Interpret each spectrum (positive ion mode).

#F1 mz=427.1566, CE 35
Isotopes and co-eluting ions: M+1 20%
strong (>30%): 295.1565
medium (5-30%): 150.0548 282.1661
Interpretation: Ion formula probably C18H28NaO10+. A better scan would help confirm this. Observed at 35.3 min.

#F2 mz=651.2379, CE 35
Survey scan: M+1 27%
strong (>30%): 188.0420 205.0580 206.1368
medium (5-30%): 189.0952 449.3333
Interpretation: Tentative formulas, best first: C26H45N4O9P2S+ 0.30. Observed at 33.9 min.

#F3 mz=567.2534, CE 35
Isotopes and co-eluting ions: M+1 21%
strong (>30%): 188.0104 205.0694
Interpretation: No annotation. Observed at 33.4 min.

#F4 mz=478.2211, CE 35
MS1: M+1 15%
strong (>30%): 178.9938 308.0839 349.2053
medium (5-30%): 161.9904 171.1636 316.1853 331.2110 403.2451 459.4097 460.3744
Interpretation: Tentative formulas, best first: C20H36N3O8S+ 0.14. Observed at 35.1 min.

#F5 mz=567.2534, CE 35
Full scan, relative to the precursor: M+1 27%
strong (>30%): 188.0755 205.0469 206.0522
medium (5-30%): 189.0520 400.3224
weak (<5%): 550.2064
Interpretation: No annotation. Observed at 33.5 min.

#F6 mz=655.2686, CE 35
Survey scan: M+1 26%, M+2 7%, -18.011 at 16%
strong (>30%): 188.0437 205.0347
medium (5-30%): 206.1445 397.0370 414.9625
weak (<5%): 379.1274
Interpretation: Tentative formulas, best first: C26H49N4O9P2S+ 0.33. Observed at 33.6 min.

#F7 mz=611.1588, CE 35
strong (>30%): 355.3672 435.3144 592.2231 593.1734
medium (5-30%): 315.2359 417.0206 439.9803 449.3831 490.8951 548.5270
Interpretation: Ion formula probably C27H31O16+. A better scan would help confirm this. Much of the strong signal is not assigned to this ion. The spectrum may be mixed. Observed at 32.7 min.

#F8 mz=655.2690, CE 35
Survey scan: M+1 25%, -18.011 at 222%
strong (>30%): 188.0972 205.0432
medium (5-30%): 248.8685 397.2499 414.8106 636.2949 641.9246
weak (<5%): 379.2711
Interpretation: Tentative formulas, best first: C22H47N4O16S+ 0.20. Observed at 33.5 min.

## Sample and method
Listed for the study as a whole: Petroselinum crispum, blank sample
MS platform: LTQ-FT (Thermo Fisher Scientific)
Run details: tissue: root; treatment: cultivation shelf grown; organism: Petroselinum crispum; cultivar: Paramount
Project: LC-MS analysis of parsley
